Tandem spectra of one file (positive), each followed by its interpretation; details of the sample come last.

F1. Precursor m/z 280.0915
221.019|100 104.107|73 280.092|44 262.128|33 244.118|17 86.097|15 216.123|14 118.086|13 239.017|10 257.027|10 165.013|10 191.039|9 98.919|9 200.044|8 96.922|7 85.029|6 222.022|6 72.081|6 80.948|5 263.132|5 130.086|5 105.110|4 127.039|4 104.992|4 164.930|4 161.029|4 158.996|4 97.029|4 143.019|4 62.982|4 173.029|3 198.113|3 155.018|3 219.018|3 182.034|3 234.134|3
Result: Likely Glycero-3-phosphocholine, C[N+](C)(C)CCOP(=O)([O-])OCC(O)CO (C8H20NO6P, [M+Na]+). (p = 0.89). tR 0.3 min.
Structure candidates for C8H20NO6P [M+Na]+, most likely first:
89% Glycero-3-phosphocholine, C[N+](C)(C)CCOP(=O)([O-])OCC(O)CO
11% other
Peaks:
72.081 = C4H10N+
85.029 = C4H5O2+ loss of C4H15NNaO4P
86.097 = C5H12N+ loss of C3H8NaO6P
104.107 = C5H14NO+ choline
118.086 = C5H12NO2+ loss of C3H8NaO4P
127.039 = C6H7O3+ loss of C2H13NNaO3P
130.086 = C6H12NO2+ loss of C2H8NaO4P
221.019 = C5H11NaO6P+ (piece *CCOP(=O)([O-])OCC(O)CO)
280.092 = C8H20NNaO6P+ precursor

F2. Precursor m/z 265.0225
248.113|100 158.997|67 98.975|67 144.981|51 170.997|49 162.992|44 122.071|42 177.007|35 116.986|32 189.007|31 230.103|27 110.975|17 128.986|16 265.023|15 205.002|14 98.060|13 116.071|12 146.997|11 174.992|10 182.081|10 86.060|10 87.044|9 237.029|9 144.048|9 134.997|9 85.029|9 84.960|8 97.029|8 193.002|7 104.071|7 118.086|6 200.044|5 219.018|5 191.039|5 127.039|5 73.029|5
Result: Reads as calcium adduct ion (CaC7H13O8+). (p = 0.52). tR 0.3 min.

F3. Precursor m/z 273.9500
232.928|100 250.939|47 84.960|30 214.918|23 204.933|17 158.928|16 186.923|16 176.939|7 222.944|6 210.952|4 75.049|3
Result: Reads as inorganic or metal-containing ion. (p = 0.80). tR 0.2 min.

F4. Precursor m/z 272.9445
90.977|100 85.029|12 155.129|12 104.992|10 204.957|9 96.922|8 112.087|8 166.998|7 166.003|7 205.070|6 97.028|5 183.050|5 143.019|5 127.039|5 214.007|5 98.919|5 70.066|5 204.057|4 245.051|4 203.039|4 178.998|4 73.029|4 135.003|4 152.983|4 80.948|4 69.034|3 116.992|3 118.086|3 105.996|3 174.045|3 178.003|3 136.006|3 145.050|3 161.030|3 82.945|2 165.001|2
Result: Reads as inorganic or metal-containing ion. A better scan would help confirm this. (p = 0.78). tR 0.3 min.

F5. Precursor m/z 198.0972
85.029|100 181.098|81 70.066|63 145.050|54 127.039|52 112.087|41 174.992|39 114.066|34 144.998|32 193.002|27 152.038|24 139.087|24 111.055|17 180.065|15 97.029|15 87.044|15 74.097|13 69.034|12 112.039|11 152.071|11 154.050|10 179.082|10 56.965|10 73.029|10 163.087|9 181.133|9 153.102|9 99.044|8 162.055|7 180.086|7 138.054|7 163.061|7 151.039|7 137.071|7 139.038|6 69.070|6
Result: Composition C6H16NO6+; not identified further. tR 0.4 min.

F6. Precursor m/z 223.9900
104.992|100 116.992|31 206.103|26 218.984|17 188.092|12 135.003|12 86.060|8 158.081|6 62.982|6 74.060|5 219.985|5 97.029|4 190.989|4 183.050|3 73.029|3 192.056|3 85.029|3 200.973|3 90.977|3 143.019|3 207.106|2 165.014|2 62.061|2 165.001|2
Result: Reads as inorganic or metal-containing ion. A better scan would help confirm this. (p = 0.75). tR 0.2 min.

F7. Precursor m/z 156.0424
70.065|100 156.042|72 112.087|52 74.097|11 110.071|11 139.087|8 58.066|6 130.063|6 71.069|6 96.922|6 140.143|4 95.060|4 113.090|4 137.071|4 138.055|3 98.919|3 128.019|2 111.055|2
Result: Ion formula probably C3H11NO4P+. This spectrum alone may not be enough to confirm it. Some main peaks are unassigned, so the spectrum may be mixed. tR 0.3 min.

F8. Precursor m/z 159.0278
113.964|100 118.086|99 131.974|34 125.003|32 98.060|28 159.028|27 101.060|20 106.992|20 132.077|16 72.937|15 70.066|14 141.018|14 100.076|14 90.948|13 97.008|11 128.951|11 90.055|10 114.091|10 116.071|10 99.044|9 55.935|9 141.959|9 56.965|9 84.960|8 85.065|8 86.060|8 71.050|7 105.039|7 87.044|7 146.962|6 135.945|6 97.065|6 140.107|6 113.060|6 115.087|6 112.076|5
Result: Losses from the precursor: H2O to 141.018. Fragments with one fitting formula: 87.044 C4H7O2+, 71.050 C4H7O+. tR 0.4 min.

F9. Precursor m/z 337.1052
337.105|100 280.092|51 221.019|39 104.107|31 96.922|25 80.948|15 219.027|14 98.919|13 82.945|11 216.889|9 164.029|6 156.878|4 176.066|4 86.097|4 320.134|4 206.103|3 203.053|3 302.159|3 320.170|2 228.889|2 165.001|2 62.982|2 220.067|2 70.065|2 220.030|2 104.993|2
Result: Ion formula probably C18H18NaO5+. A better scan would help confirm this. tR 0.3 min.

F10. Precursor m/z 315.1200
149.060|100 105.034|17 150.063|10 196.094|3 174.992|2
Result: No annotation. tR 0.4 min.

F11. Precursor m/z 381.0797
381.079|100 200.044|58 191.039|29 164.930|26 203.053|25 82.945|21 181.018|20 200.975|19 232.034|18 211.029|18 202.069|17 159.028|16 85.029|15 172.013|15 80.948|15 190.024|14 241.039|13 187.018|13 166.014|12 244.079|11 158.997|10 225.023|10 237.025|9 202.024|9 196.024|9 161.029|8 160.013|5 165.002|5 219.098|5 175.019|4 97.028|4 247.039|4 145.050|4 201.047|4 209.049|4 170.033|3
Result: Ion formula probably C12H22KO11+. A better scan would help confirm this. tR 0.3 min.

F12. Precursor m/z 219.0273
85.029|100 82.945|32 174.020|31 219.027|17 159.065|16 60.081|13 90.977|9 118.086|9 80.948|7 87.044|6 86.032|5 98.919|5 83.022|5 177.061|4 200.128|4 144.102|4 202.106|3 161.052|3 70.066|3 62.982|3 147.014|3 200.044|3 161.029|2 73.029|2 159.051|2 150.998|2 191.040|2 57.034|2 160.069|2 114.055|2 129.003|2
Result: Ion formula probably C6H12KO6+. A better scan would help confirm this. (p = 0.75). tR 0.3 min.
Peaks:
85.029 = C4H5O2+ loss of C2H7KO4
87.044 = C4H7O2+ loss of C2H5KO4
219.027 = C6H12KO6+ precursor

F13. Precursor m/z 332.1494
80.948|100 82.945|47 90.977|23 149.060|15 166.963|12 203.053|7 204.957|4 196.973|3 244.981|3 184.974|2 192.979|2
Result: Composition C18H22NO5+; not identified further. A better scan would help confirm this. Some main peaks are unassigned, so the spectrum may be mixed. tR 0.2 min.

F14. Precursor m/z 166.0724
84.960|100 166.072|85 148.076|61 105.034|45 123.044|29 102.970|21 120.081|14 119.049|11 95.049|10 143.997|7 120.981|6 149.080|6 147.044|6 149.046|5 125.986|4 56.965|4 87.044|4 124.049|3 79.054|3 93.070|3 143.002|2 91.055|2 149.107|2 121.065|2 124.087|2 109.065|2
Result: Ion formula probably C6H8N5O+. This spectrum alone may not be enough to confirm it. tR 0.4 min.

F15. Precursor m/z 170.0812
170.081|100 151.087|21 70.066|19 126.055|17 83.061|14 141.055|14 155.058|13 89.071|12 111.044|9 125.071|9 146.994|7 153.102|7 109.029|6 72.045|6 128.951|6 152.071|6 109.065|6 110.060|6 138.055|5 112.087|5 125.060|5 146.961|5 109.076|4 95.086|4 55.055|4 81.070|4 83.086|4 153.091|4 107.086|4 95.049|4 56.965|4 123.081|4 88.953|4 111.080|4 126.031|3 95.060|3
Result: Composition C8H12NO3+; not identified further. (p = 1.00). tR 0.4 min.
Peaks:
55.055 = C4H7+ loss of C4H5NO3
70.066 = C4H8N+ loss of C4H4O3
72.045 = C3H6NO+ loss of C5H6O2
81.070 = C6H9+ loss of C2H3NO3
83.086 = C6H11+ loss of C2HNO3
95.049 = C6H7O+ loss of C2H5NO2
95.086 = C7H11+ loss of CHNO3
109.029 = C6H5O2+ loss of C2H7NO
109.065 = C7H9O+ loss of CH3NO2
110.060 = C6H8NO+ loss of C2H4O2
111.044 = C6H7O2+ loss of C2H5NO
111.080 = C7H11O+ loss of CHNO2
125.060 = C7H9O2+ loss of CH3NO
126.031 = C6H6O3+•
126.055 = C6H8NO2+ loss of C2H4O
138.055 = C7H8NO2+ loss of CH4O
141.055 = C7H9O3+ loss of CH3N
152.071 = C8H10NO2+ loss of H2O
155.058 = C7H9NO3+•
170.081 = C8H12NO3+ precursor

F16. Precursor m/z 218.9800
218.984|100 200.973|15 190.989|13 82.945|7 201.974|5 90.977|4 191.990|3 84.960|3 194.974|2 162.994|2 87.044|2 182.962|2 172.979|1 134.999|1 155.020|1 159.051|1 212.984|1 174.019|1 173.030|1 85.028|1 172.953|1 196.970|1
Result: Reads as inorganic or metal-containing ion. A better scan would help confirm this. (p = 0.78). tR 0.2 min.

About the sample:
Source: Homo sapiens
Instrument: Q Exactive
Sample metadata: method: C18 reverse phase, positive ESI, Q Exactive; extract: ethanol-water (9:1); material: colostrum
Keywords: SEED, untargeted metabolomics, fecal
Repository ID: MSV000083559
